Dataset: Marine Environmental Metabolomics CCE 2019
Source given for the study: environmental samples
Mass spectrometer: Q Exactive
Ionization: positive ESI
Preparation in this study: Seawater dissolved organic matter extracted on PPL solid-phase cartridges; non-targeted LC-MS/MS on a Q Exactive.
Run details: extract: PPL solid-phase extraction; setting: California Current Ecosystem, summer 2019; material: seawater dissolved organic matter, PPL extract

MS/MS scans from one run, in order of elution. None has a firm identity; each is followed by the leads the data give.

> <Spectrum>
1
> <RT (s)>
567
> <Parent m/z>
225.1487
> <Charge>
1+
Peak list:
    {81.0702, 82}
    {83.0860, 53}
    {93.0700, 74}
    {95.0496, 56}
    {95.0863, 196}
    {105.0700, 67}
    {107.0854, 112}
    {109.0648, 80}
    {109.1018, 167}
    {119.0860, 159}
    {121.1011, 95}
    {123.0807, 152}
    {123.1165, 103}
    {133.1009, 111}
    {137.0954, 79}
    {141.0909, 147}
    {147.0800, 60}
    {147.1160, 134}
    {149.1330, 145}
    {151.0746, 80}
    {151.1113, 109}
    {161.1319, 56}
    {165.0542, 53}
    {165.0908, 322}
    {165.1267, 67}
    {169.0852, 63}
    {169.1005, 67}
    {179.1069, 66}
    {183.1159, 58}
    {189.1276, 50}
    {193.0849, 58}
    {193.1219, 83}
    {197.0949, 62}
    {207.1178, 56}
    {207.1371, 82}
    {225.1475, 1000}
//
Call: Mass differences fit 2 H2O to 189.1276, C2H6O to 179.1069. Fragments with one fitting formula: 149.1330 C11H17+, 123.0807 C8H11O+, 119.0860 C9H11+, 109.1018 C8H13+, 109.0648 C7H9O+, 107.0854 C8H11+, 105.0700 C8H9+, 95.0863 C7H11+, 95.0496 C6H7O+, 93.0700 C7H9+, 83.0860 C6H11+, 81.0702 C6H9+. Formula: undetermined. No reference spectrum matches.

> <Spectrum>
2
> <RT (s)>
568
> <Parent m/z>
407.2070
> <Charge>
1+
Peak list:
    {107.0862, 737} C8H11+
    {133.1015, 645} C10H13+
    {145.1014, 524} C11H13+
    {157.1009, 509} C12H13+
    {159.1170, 532} C12H15+
    {171.1172, 521} C13H15+
    {173.0962, 505} C12H13O+
    {185.0964, 494} C13H13O+
    {199.1121, 576} C14H15O+
    {209.1331, 512} C16H17+
    {213.0915, 487} C14H13O2+
    {213.1274, 601} C15H17O+
    {223.1122, 493} C16H15O+
    {227.1066, 655} C15H15O2+
    {229.1233, 586} C15H17O2+
    {231.1373, 519}
    {237.1291, 558}
    {241.1236, 678} C16H17O2+
    {251.1445, 576}
    {255.1388, 719} C17H19O2+
    {269.1197, 685}
    {269.1540, 817} C18H21O2+
    {273.1494, 500} C17H21O3+
    {277.1807, 593} C17H25O3+
    {283.1337, 568}
    {283.1699, 510} C19H23O2+
    {297.1493, 960} C19H21O3+
    {311.1650, 534} C20H23O3+ (loss of C2H8O4)
    {315.1593, 823}
    {329.1756, 988} C20H25O4+ (loss of C2H6O3)
    {330.0113, 1000}
    {347.1863, 510} C20H27O5+ (loss of C2H4O2)
    {357.1706, 621} C21H25O5+ (loss of CH6O2)
    {375.1849, 747}
    {390.1977, 519}
    {407.2130, 656}
//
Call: Likely formula C22H30O7 ([M+H]+, ion C22H31O7+). Confidence 0.83.

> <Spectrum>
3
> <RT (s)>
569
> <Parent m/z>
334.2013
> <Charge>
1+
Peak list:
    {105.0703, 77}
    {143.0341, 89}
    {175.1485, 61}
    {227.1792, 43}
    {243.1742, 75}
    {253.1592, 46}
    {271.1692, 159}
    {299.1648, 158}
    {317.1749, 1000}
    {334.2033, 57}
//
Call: Likely formula C19H24O4 ([M+NH4]+, ion C19H28NO4+).

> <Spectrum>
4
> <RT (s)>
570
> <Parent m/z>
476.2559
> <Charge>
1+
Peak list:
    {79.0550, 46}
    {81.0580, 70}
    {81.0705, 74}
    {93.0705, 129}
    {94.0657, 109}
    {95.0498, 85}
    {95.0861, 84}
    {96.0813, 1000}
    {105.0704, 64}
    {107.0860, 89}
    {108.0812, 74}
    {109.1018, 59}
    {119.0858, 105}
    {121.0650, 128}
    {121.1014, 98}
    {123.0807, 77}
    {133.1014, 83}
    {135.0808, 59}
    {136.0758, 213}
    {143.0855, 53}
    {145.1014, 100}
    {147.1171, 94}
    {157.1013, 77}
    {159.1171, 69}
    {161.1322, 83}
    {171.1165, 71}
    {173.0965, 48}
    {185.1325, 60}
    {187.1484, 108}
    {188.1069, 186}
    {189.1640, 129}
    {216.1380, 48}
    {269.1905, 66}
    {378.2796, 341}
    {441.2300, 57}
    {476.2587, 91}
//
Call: Mass differences fit H3PO4 to 378.2796. Fragments with one fitting formula: 159.1171 C12H15+, 157.1013 C12H13+, 147.1171 C11H15+, 145.1014 C11H13+, 136.0758 C8H10NO+, 135.0808 C9H11O+, 133.1014 C10H13+, 123.0807 C8H11O+, 121.1014 C9H13+, 121.0650 C8H9O+, 119.0858 C9H11+, 109.1018 C8H13+, 108.0812 C7H10N+, 107.0860 C8H11+, 105.0704 C8H9+, 96.0813 C6H10N+, 95.0861 C7H11+, 95.0498 C6H7O+, 94.0657 C6H8N+, 93.0705 C7H9+, 81.0705 C6H9+. Possible markers: 136.0758 (tyrosine immonium). Tentative formulas, best first: C26H39NO5P+, score 0.33. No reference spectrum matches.

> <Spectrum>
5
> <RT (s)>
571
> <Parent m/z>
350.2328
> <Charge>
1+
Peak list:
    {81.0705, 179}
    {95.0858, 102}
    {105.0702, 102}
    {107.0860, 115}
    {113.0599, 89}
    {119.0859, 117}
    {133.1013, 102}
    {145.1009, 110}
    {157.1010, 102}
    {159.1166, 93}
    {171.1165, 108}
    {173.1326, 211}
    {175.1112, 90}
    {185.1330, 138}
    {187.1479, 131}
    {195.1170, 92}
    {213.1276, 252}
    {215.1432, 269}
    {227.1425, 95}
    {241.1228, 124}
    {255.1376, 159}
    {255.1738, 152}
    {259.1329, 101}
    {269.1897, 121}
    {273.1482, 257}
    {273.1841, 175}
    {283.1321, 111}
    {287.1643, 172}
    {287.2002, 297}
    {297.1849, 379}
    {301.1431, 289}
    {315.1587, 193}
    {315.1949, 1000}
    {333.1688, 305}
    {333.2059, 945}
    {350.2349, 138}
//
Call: Best ion formula, uncertain: C20H32NO4+. Another ion of the same compound would help confirm this.

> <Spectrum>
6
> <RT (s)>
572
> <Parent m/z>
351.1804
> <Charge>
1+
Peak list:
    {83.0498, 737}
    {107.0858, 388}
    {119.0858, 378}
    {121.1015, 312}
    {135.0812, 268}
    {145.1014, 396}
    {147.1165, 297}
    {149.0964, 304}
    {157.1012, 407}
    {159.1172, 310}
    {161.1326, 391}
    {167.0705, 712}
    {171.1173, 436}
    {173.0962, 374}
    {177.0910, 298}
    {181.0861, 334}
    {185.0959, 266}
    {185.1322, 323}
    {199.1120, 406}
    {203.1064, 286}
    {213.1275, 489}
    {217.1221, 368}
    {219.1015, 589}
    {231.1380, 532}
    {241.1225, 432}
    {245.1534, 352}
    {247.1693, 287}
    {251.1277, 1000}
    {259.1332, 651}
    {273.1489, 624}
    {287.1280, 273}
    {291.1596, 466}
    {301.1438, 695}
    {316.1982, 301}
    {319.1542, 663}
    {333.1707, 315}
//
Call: Mass differences fit H2O to 333.1707, C2H4O2 to 291.1596, C6H12O6 to 171.1173. Fragments with one fitting formula: 171.1173 C13H15+, 159.1172 C12H15+, 149.0964 C10H13O+, 145.1014 C11H13+, 135.0812 C9H11O+, 121.1015 C9H13+, 119.0858 C9H11+, 107.0858 C8H11+, 83.0498 C5H7O+. Formula: undetermined. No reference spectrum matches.

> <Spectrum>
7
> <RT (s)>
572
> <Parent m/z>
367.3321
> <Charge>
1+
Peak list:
    {81.0706, 183} C6H9+
    {95.0861, 204} C7H11+
    {107.0859, 249} C8H11+
    {119.0858, 221} C9H11+
    {121.1017, 238} C9H13+
    {123.0808, 198} C8H11O+
    {133.1011, 262} C10H13+
    {135.0806, 181} C9H11O+
    {145.1014, 188} C11H13+
    {151.1117, 171} C10H15O+
    {157.1009, 195} C12H13+
    {159.1168, 225} C12H15+
    {161.0958, 208} C11H13O+
    {167.0704, 198}
    {169.1005, 214}
    {171.1168, 214} C13H15+
    {173.0961, 313} C12H13O+
    {173.1324, 184} C13H17+
    {183.1169, 202} C14H15+
    {183.1856, 664} C11H23N2+
    {187.1118, 288} C13H15O+
    {201.0908, 181}
    {215.1071, 313}
    {229.1221, 266}
    {243.1378, 214}
    {247.1315, 233}
    {257.1170, 234}
    {257.1540, 177}
    {271.1694, 197}
    {275.1287, 304}
    {289.1798, 245}
    {293.1754, 207}
    {307.1586, 216}
    {317.1758, 194}
    {349.3219, 440} C22H41N2O+ (loss of H2O)
    {367.3322, 1000} C22H43N2O2+ precursor
//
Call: [M+H]+ of C22H42N2O2, probably 1,13-diazacyclotetracosane-2,14-dione, O=C1CCCCCCCCCCNC(=O)CCCCCCCCCCN1. This scan alone may not settle the call. Confidence 0.72.
Chance of each structure for C22H42N2O2 [M+H]+: 1,13-diazacyclotetracosane-2,14-dione, O=C1CCCCCCCCCCNC(=O)CCCCCCCCCCN1 (0.72); other (0.28)

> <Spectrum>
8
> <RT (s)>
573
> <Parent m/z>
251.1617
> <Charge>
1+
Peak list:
    {119.0859, 22} C9H11+
    {131.0857, 50} C10H11+
    {145.1013, 67} C11H13+
    {173.1326, 271} C13H17+ (loss of H7NaO3)
    {191.1069, 23}
    {191.1431, 52} C13H19O+ (loss of H5NaO2)
    {219.1380, 420}
    {251.1620, 1000} C13H24NaO3+ precursor
//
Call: Likely formula C13H24O3 ([M+Na]+, ion C13H24NaO3+). Another ion of the same compound would help confirm this. Confidence 0.93.

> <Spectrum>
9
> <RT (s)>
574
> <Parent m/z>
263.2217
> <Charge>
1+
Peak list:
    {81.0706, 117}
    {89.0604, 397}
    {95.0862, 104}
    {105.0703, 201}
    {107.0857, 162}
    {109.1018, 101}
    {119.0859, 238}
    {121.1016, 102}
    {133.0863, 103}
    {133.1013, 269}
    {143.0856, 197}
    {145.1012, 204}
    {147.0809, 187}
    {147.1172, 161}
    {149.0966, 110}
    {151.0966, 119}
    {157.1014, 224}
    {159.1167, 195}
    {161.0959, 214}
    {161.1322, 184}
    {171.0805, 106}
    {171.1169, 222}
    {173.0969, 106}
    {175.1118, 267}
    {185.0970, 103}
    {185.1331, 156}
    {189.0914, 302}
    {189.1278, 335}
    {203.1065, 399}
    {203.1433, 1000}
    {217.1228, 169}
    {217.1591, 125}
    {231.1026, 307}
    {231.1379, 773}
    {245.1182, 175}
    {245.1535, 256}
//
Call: Ion formula C14H31O4+; adduct and structure open. This scan alone may not settle the call. Some main peaks are unassigned, so the spectrum may be mixed.

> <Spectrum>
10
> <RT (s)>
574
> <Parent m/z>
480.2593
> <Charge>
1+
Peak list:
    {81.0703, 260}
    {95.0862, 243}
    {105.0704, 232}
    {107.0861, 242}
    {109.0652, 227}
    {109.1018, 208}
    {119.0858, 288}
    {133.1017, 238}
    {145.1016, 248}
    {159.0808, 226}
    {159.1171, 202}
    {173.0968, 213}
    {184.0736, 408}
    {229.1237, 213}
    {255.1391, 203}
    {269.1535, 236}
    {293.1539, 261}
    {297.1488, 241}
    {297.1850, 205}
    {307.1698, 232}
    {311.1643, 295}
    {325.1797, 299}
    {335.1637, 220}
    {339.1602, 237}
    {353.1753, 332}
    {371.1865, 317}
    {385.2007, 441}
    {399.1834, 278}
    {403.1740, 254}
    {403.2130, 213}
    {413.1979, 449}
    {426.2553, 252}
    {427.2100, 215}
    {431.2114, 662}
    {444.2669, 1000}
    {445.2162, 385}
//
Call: Fragments with one fitting formula: 159.1171 C12H15+, 145.1016 C11H13+, 133.1017 C10H13+, 119.0858 C9H11+, 109.1018 C8H13+, 109.0652 C7H9O+, 107.0861 C8H11+, 105.0704 C8H9+, 95.0862 C7H11+, 81.0703 C6H9+. Formula: undetermined. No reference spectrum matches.

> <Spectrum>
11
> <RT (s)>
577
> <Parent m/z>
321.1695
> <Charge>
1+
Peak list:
    {83.0498, 446} C5H7O+
    {95.0861, 173} C7H11+
    {105.0702, 194} C8H9+
    {107.0859, 174} C8H11+
    {119.0858, 302} C9H11+
    {121.1012, 216} C9H13+
    {133.1013, 574} C10H13+
    {135.0807, 178} C9H11O+
    {145.1013, 276} C11H13+
    {147.1170, 267} C11H15+
    {157.1014, 207} C12H13+
    {159.1167, 279} C12H15+
    {161.0962, 345} C11H13O+
    {171.1172, 199} C13H15+
    {173.0962, 209} C12H13O+
    {173.1329, 181} C13H17+
    {177.0915, 180} C11H13O2+
    {183.1170, 176} C14H15+
    {187.1118, 268} C13H15O+
    {197.1326, 230} C15H17+
    {201.0910, 184} C13H13O2+
    {201.1278, 334} C14H17O+
    {215.1433, 231} C15H19O+
    {225.1273, 255}
    {229.1220, 385}
    {243.1382, 513} C16H19O2+ (loss of C2H6O3)
    {247.1323, 175}
    {253.1228, 272} C17H17O2+ (loss of CH8O3)
    {261.1487, 441} C16H21O3+ (loss of C2H4O2)
    {271.1351, 271}
    {275.1666, 201}
    {285.1511, 248}
    {289.1459, 347}
    {303.1614, 693}
    {303.1975, 252}
    {321.1719, 1000} C18H25O5+ precursor
//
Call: Likely formula C18H24O5 ([M+H]+, ion C18H25O5+). Confidence 0.86.

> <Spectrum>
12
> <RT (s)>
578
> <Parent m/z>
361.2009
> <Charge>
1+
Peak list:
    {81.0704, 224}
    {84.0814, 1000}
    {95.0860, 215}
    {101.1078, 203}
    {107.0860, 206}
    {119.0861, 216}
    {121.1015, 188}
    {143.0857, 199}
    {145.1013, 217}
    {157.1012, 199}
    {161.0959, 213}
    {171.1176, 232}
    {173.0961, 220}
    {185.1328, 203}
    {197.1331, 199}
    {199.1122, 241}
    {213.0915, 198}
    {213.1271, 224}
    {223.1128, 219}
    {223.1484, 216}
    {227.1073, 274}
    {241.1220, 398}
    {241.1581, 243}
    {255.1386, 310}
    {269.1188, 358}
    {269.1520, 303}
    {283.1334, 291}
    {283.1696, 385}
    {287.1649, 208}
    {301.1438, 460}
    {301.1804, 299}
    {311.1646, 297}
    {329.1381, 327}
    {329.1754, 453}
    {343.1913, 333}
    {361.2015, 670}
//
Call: Mass differences fit H2O to 343.1913, CH4O to 329.1754, C2H4O2 to 301.1804. Fragments with one fitting formula: 171.1176 C13H15+, 145.1013 C11H13+, 143.0857 C11H11+, 121.1015 C9H13+, 119.0861 C9H11+, 107.0860 C8H11+, 101.1078 C5H13N2+, 95.0860 C7H11+, 84.0814 C5H10N+, 81.0704 C6H9+. Possible markers: 84.0814 (lysine or pipecolate immonium). Formula: undetermined. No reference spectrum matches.

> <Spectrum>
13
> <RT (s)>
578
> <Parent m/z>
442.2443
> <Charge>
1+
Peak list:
    {81.0705, 263} C6H9+
    {95.0860, 308} C7H11+
    {119.0859, 274} C9H11+
    {121.1016, 319} C9H13+
    {133.1014, 335} C10H13+
    {145.1010, 334} C11H13+
    {187.1126, 280} C13H15O+
    {213.1275, 350} C15H17O+
    {227.1072, 371} C15H15O2+
    {227.1432, 350} C16H19O+
    {231.1021, 327} C14H15O3+
    {241.1228, 456} C16H17O2+
    {245.1179, 333}
    {255.1381, 542}
    {259.1328, 365}
    {269.1181, 420}
    {273.1493, 448}
    {283.1330, 521}
    {287.1285, 300}
    {287.1644, 478}
    {297.1483, 399}
    {301.1436, 614}
    {315.1593, 872} C19H23O4+
    {319.1546, 272}
    {329.1384, 509}
    {329.1759, 281} C20H25O4+
    {333.1321, 294}
    {333.1706, 688} C19H25O5+
    {343.1538, 528}
    {347.1856, 470} C20H27O5+ (loss of C2H9NO3)
    {361.1653, 955} C20H25O6+ (loss of C2H11NO2)
    {365.2007, 327}
    {375.1793, 527}
    {393.1519, 354}
    {393.1950, 1000}
    {407.2128, 344}
//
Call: Likely formula C22H32O8 ([M+NH4]+, ion C22H36NO8+). Confidence 0.97.

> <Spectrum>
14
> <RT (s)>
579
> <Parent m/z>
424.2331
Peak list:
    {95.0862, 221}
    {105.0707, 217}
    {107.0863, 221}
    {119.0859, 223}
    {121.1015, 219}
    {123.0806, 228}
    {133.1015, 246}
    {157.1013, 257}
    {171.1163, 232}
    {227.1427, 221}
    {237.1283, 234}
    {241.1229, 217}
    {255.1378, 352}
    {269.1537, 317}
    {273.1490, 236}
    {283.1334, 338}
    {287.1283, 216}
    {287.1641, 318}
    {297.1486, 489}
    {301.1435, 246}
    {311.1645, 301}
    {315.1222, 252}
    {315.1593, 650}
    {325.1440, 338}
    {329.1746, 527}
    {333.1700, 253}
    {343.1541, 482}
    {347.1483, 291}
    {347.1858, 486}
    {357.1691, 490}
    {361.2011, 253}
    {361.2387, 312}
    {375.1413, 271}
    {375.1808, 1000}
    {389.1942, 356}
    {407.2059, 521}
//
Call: Likely formula C22H30O7 ([M+NH4]+, ion C22H34NO7+).

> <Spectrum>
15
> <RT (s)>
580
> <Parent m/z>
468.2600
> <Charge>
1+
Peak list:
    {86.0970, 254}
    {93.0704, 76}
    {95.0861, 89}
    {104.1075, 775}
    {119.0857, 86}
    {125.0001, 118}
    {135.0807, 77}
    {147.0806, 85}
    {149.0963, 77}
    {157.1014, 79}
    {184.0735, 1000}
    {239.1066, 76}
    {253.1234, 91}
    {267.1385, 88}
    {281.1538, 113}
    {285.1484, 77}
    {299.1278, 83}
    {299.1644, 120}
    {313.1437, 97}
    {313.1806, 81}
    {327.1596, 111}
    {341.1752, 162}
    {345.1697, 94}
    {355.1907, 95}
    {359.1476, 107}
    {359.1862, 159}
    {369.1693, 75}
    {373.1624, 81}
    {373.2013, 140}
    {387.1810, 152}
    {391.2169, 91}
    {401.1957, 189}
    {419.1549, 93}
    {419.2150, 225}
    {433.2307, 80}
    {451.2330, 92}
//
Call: Fragments with one fitting formula: 157.1014 C12H13+, 149.0963 C10H13O+, 147.0806 C10H11O+, 135.0807 C9H11O+, 119.0857 C9H11+, 104.1075 C5H14NO+, 95.0861 C7H11+, 93.0704 C7H9+, 86.0970 C5H12N+. Possible markers: 104.1075 (choline). Formula: undetermined. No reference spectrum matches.
